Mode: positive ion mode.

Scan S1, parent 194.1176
strong [25-100%]: [135.044 [C8H7O2+] 194.118 [C11H16NO2+ precursor]]
weak [0-25%]: [58.066 [C3H8N+] 107.050 [C7H7O+] 188.924]
Result: Tentatively (4-carboxyphenyl)methyl-trimethylazanium, C[N+](C)(C)Cc1ccc(C(=O)O)cc1 (C11H16NO2, [M]+). (p = 0.58). Observed at 0.0 min.
Structure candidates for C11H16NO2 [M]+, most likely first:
  (4-carboxyphenyl)methyl-trimethylazanium, C[N+](C)(C)Cc1ccc(C(=O)O)cc1, p=0.58
  (3-carboxyphenyl)methyl-trimethylazanium, C[N+](C)(C)Cc1cccc(C(=O)O)c1, p=0.06
  other, p=0.36

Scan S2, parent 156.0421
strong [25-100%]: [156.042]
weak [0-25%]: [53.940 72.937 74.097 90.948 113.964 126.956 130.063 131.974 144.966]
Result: Reads as inorganic or metal-containing ion. A better scan would help confirm this. (p = 0.78). Observed at 0.0 min.

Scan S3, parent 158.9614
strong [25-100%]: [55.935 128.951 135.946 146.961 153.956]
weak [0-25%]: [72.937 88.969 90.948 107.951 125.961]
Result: Reads as inorganic or metal-containing ion. (p = 0.80). Observed at 0.2 min.

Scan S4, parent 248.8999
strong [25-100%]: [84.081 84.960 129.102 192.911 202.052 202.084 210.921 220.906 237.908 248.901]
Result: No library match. No formula scored well. Losses from the precursor: CO to 220.906. Observed at 0.2 min.

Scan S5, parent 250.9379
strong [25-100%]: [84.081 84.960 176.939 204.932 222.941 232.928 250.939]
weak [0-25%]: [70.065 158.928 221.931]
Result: Reads as inorganic or metal-containing ion. (p = 0.80). Observed at 0.2 min.

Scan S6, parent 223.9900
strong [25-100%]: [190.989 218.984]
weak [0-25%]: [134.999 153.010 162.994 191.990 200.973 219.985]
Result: Reads as metal adduct ion. (p = 0.58). Observed at 0.2 min.

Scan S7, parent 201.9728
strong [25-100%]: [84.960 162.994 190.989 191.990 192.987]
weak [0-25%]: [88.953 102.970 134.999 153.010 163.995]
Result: Reads as calcium adduct ion (CaC9H5NCl+). (p = 0.64). Observed at 0.2 min.

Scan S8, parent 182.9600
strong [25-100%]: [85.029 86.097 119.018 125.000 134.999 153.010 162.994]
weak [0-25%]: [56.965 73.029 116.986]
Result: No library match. No formula scored well. Observed at 0.2 min.

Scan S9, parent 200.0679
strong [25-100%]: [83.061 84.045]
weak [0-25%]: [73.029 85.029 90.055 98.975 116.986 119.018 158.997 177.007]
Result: Tentative composition C7H15KNO3+. Another ion of the same compound would help confirm this. Some main peaks are unassigned, so the spectrum may be mixed. Observed at 0.2 min.

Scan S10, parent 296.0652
strong [25-100%]: [104.107 [C5H14NO+ choline] 236.993 [C5H11KO6P+ from *CCOP(=O)([O-])OCC(O)CO]]
weak [0-25%]: [86.097 [C5H12N+] 296.066 [C8H20KNO6P+ precursor]]
Result: [M+K]+ of C8H20NO6P, probably Glycero-3-phosphocholine, C[N+](C)(C)CCOP(=O)([O-])OCC(O)CO. Likely class: Glycerophospholipids. (p = 0.87). Observed at 0.2 min.
Structure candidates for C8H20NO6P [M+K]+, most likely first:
  Glycero-3-phosphocholine, C[N+](C)(C)CCOP(=O)([O-])OCC(O)CO, p=0.87
  other, p=0.13

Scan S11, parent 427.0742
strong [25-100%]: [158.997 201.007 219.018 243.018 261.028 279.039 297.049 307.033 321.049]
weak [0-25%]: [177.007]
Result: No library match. No formula scored well. Observed at 0.2 min.

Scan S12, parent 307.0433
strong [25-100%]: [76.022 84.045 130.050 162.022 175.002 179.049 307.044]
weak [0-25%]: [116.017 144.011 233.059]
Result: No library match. No formula scored well. Losses from the precursor: C5H8O4 to 175.002. By mass alone: 130.050 C5H8NO3+, 84.045 C4H6NO+. Possible markers: 84.045 (glutamate or glutamine fragment). Observed at 0.3 min.

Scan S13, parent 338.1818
strong [25-100%]: [70.065 [C4H8N+] 136.076 [C8H10NO+] 175.119 [C6H15N4O2+] 338.182 [C15H24N5O4+ precursor]]
weak [0-25%]: [60.056 112.087 [C5H10N3+] 116.071 [C5H10NO2+] 158.093 [C6H12N3O2+] 206.093 [C10H12N3O2+] 321.156 [C15H21N4O4+]]
Result: Likely Kyotorphin, N=C(N)NCCCC(NC(=O)C(N)Cc1ccc(O)cc1)C(=O)O or a close isomer (C15H23N5O4, [M+H]+). Likely class: Carboxylic acids and derivatives. (p = 0.80). Observed at 0.3 min.
Structure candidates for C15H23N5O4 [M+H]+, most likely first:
  Kyotorphin, N=C(N)NCCCC(NC(=O)C(N)Cc1ccc(O)cc1)C(=O)O, p=0.80
  other, p=0.20

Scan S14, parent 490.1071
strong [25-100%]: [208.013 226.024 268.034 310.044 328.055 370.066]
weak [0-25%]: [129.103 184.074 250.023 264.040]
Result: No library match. No formula scored well. Losses from the precursor: C6H10O5 to 328.055, C6H12O6 to 310.044. By mass alone: 129.103 C6H13N2O+. Observed at 0.3 min.

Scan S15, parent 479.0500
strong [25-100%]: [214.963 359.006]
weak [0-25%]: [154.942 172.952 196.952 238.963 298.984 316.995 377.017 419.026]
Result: Reads as inorganic or metal-containing ion. A better scan would help confirm this. (p = 0.78). Observed at 0.3 min.

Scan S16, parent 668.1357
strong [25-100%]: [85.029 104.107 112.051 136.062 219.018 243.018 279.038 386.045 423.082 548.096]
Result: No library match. No formula scored well. By mass alone: 136.062 C5H6N5+, 112.051 C4H6N3O+, 104.107 C5H14NO+, 85.029 C4H5O2+. Possible markers: 136.062 (protonated adenine), 104.107 (choline). Observed at 0.3 min.

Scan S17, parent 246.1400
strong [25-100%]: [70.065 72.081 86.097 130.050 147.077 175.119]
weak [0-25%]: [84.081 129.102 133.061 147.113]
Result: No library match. No formula scored well. By mass alone: 129.102 C6H13N2O+. Observed at 0.3 min.

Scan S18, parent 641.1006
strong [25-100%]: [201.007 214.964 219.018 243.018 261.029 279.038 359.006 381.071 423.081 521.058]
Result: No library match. No formula scored well. Observed at 0.3 min.

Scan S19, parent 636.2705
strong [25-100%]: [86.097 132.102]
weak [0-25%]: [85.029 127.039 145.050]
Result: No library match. Candidate ion formulas, none certain: C24H46NO18+ (score 0.80, explains 88%); C37H38N3O7+ (score 0.12, explains 88%). If C24H46NO18+: peaks explained: 145.050 C6H9O4+, 132.102 C6H14NO2+, 127.039 C6H7O3+, 86.097 C5H12N+, 85.029 C4H5O2+. Observed at 0.3 min.

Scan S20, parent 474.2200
strong [25-100%]: [70.065 [C4H8N+] 86.097 [C5H12N+] 132.102 [C6H14NO2+] 141.102 [C7H13N2O+] 169.097 [C8H13N2O2+] 288.155 [C12H22N3O5+]]
weak [0-25%]: [72.081 [C4H10N+] 84.081 [C5H10N+] 129.102 [C6H13N2O+] 270.145 [C12H20N3O4+]]
Result: Tentative composition C19H32N5O9+. Another ion of the same compound would help confirm this. (p = 0.56). Observed at 0.3 min.

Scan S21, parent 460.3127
strong [25-100%]: [70.065 72.081 84.081 86.097 129.102 147.113 173.129 201.124 260.198 460.316]
Result: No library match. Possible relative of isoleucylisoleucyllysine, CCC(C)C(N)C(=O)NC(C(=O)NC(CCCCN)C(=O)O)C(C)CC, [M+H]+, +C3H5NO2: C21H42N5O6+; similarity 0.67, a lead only. Candidate ion formulas, none certain: C21H42N5O6+ (score 0.18, explains 89%). By mass alone: 173.129 C8H17N2O2+, 147.113 C6H15N2O2+, 129.102 C6H13N2O+, 86.097 C5H12N+, 84.081 C5H10N+, 72.081 C4H10N+, 70.065 C4H8N+. Possible markers: 86.097 (leucine or isoleucine immonium), 84.081 (lysine or pipecolate immonium), 70.065 (proline immonium). Observed at 0.4 min.

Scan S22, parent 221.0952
strong [25-100%]: [56.050 [C3H6N+] 60.045 [C2H6NO+] 72.081 [C4H10N+] 74.060 [C3H8NO+] 86.097 [C5H12N+] 90.055 [C3H8NO2+] 104.053 [C4H10NS+] 150.059 [C5H12NO2S+] 175.087]
weak [0-25%]: [133.032 [C5H9O2S+]]
Result: [M+H]+ of C8H16N2O3S; a weak lead is Alanyl-methionine, CSCCC(NC(=O)C(C)N)C(=O)O or something close to it. Likely class: Carboxylic acids and derivatives. (p = 0.53). Observed at 0.4 min.
Structure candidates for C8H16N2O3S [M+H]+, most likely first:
  Alanyl-methionine, CSCCC(NC(=O)C(C)N)C(=O)O, p=0.53
  other, p=0.47

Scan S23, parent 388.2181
strong [25-100%]: [86.097 [C5H12N+]]
weak [0-25%]: [70.065 [C4H8N+] 72.081 [C4H10N+] 84.081 [C5H10N+] 129.102 [C6H13N2O+] 130.050 [C5H8NO3+] 131.118 [C6H15N2O+] 133.061 [C4H9N2O3+] 147.077 [C5H11N2O3+] 242.150 [C11H20N3O3+]]
Result: [M+H]+ of C16H29N5O6; a weak lead is Gln-Leu-Gln, CC(C)CC(NC(=O)C(N)CCC(N)=O)C(=O)NC(CCC(N)=O)C(=O)O or something close to it. Likely class: Polypeptides. (p = 0.51). Observed at 0.4 min.
Structure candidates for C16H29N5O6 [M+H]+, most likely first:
  Gln-Leu-Gln, CC(C)CC(NC(=O)C(N)CCC(N)=O)C(=O)NC(CCC(N)=O)C(=O)O, p=0.14
  other, p=0.86

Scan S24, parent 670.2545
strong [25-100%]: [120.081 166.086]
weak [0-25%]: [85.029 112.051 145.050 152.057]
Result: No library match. Candidate ion formulas, none certain: C40H36N3O7+ (score 0.10, explains 92%). By mass alone: 120.081 C8H10N+, 112.051 C4H6N3O+. Possible markers: 120.081 (phenylalanine immonium). Observed at 0.4 min.

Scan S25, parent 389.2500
strong [25-100%]: [86.097 [C5H12N+] 276.167 [C10H22N5O4+] 389.251 [C16H33N6O5+ precursor]]
weak [0-25%]: [70.065 [C4H8N+] 72.081 [C4H10N+] 84.045 [C4H6NO+] 84.081 [C5H10N+] 129.102 [C6H13N2O+] 147.077 [C5H11N2O3+] 186.087 [C7H12N3O3+]]
Result: Tentative composition C16H33N6O5+. (p = 0.62). Observed at 0.4 min.

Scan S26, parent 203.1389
strong [25-100%]: [85.029 [C4H5O2+] 86.097 [C5H12N+] 132.102 [C6H14NO2+]]
weak [0-25%]: [60.081 [C3H10N+] 70.065 [C4H8N+] 72.081 [C4H10N+] 145.050 157.134 [C8H17N2O+]]
Result: [M+H]+ of C9H18N2O3; a weak lead is Ala-Leu, CC(C)CC(NC(=O)C(C)N)C(=O)O or something close to it. Likely class: Carboxylic acids and derivatives. (p = 0.62). Observed at 0.4 min.
Structure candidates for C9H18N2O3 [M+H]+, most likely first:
  Ala-Leu, CC(C)CC(NC(=O)C(C)N)C(=O)O, p=0.62
  Ala-Ile, CCC(C)C(NC(=O)C(C)N)C(=O)O, p=0.05
  other, p=0.33

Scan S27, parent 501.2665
strong [25-100%]: [70.065 [C4H8N+] 86.097 [C5H12N+] 187.108 [C8H15N2O3+] 274.140 [C11H20N3O5+]]
weak [0-25%]: [72.081 [C4H10N+] 129.102 [C6H13N2O+] 157.097 [C7H13N2O2+] 185.092 [C8H13N2O3+] 228.135 [C10H18N3O3+] 256.130 [C11H18N3O4+]]
Result: Tentative composition C21H37N6O8+. Likely class: Polypeptides. (p = 0.62). Observed at 0.4 min.

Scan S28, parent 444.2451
strong [25-100%]: [70.065 [C4H8N+] 72.081 [C4H10N+] 86.097 [C5H12N+] 152.057 [C5H6N5O+]]
weak [0-25%]: [84.081 [C5H10N+] 129.102 [C6H13N2O+] 130.050 [C5H8NO3+] 147.076 [C5H11N2O3+] 169.097 [C8H13N2O2+] 185.092 [C8H13N2O3+]]
Result: Likely formula C19H33N5O7 ([M+H]+, ion C19H34N5O7+). A better scan would help confirm this. (p = 0.87). Observed at 0.4 min.

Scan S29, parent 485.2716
strong [25-100%]: [70.065 [C4H8N+] 86.097 [C5H12N+] 141.102 [C7H13N2O+] 169.097 [C8H13N2O2+] 258.145 [C11H20N3O4+]]
weak [0-25%]: [101.071 [C4H9N2O+] 183.113 [C9H15N2O2+] 226.119 [C10H16N3O3+] 227.104 228.134 [C10H18N3O3+]]
Result: Likely formula C21H36N6O7 ([M+H]+, ion C21H37N6O7+). Likely class: Polypeptides. (p = 0.81). Observed at 0.4 min.

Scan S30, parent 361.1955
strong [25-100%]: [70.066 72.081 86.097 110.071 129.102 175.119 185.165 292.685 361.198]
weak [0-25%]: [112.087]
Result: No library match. Candidate ion formulas, none certain: C16H29N2O7+ (score 0.36, explains 67%). By mass alone: 129.102 C6H13N2O+, 112.087 C5H10N3+, 110.071 C5H8N3+, 86.097 C5H12N+, 72.081 C4H10N+, 70.066 C4H8N+. Possible markers: 110.071 (histidine immonium), 86.097 (leucine or isoleucine immonium), 70.066 (proline immonium). Observed at 0.4 min.

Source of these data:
Sample origin: Mus musculus
MS platform: Q Exactive
Method: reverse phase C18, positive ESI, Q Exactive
Extract: methanol-water (1:1)
Study: ABX 3D Mouse Plates 1-16
Repository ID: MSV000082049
